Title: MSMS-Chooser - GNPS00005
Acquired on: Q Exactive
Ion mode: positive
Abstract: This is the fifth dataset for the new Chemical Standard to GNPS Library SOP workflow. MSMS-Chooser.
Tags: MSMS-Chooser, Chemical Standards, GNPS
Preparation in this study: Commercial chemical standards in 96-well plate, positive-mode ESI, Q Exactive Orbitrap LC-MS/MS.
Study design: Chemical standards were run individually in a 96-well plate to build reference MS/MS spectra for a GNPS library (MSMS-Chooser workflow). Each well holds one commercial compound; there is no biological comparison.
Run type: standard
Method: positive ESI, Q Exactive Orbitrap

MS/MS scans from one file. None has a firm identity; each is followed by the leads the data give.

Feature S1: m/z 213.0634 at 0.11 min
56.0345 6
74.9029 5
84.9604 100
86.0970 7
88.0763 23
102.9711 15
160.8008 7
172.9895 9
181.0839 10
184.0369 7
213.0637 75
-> The ion is C10H10N2NaO2+. This ion alone may not settle the call.

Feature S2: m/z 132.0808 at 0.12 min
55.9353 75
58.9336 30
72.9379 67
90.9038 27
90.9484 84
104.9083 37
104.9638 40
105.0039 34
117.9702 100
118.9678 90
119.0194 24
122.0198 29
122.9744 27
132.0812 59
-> Tentative composition C9H10N+. The call may need more than this one scan. Much of the strong signal is not assigned to this ion.

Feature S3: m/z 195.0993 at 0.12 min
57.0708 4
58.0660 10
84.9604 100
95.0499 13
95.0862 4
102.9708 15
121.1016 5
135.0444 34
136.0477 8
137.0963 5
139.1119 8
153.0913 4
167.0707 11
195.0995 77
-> Tentative composition C9H16NaO3+. The call may need more than this one scan.

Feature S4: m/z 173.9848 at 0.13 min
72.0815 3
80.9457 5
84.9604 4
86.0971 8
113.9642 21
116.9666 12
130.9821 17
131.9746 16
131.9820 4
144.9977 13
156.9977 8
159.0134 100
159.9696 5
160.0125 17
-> Reads as inorganic or metal-containing ion.

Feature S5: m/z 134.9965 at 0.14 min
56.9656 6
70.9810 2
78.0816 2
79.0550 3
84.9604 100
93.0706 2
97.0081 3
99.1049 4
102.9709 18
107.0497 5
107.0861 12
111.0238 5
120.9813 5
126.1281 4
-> Reads as inorganic or metal-containing ion.

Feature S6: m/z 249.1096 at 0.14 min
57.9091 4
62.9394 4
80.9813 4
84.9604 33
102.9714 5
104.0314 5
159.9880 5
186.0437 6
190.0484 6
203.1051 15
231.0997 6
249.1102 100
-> The ion is C12H18NaO4+. This ion alone may not settle the call.

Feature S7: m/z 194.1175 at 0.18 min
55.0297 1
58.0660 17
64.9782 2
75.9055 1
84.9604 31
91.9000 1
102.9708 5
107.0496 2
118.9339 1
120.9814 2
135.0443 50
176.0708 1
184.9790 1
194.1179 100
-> Tentatively (4-carboxyphenyl)methyl-trimethylazanium, C[N+](C)(C)Cc1ccc(C(=O)O)cc1 (C11H16NO2, [M]+).
Fragment ions: m/z 58.0660 C3H8N+ | m/z 107.0496 C7H7O+ | m/z 135.0443 C8H7O2+ | m/z 194.1179 C11H16NO2+ precursor
Ranked candidates for C11H16NO2 [M]+: (4-carboxyphenyl)methyl-trimethylazanium, C[N+](C)(C)Cc1ccc(C(=O)O)cc1: 53% | (3-carboxyphenyl)methyl-trimethylazanium, C[N+](C)(C)Cc1cccc(C(=O)O)c1: 5% | not listed: 42%

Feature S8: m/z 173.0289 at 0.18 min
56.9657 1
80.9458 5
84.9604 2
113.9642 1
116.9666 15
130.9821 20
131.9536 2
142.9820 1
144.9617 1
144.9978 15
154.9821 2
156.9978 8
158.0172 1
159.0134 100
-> Reads as magnesium adduct ion (MgC4H6N4ONa+).

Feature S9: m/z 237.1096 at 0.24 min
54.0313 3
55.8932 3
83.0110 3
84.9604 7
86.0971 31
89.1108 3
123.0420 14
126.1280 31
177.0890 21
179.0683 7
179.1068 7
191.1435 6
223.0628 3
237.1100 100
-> Neutral losses: C2H4O2 to 177.0890. Formula: undetermined. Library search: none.

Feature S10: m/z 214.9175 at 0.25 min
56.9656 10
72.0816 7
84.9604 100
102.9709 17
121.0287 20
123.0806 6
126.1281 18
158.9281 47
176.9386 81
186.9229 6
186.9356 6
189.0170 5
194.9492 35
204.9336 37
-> Reads as inorganic or metal-containing ion.

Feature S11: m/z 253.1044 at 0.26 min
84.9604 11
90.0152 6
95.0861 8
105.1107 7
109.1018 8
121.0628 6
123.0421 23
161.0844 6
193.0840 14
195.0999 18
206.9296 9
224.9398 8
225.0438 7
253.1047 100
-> Tentative composition C11H18NaO5+. The call may need more than this one scan.
Fragment ions: m/z 95.0861 C7H11+ | m/z 109.1018 C8H13+ | m/z 121.0628 C6H10NaO+ | m/z 123.0421 C5H8NaO2+ | m/z 193.0840 C9H14NaO3+ | m/z 195.0999 C9H16NaO3+ | m/z 253.1047 C11H18NaO5+ precursor

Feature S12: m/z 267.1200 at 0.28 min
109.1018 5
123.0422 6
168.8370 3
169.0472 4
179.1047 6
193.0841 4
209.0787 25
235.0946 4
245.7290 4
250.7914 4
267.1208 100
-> Likely formula C12H20O5 ([M+Na]+, ion C12H20NaO5+).
Fragment ions: m/z 109.1018 C8H13+ | m/z 123.0422 C5H8NaO2+ | m/z 169.0472 C6H10NaO4+ | m/z 179.1047 C9H16NaO2+ | m/z 193.0841 C9H14NaO3+ | m/z 209.0787 C9H14NaO4+ | m/z 235.0946 C11H16NaO4+ | m/z 267.1208 C12H20NaO5+ precursor
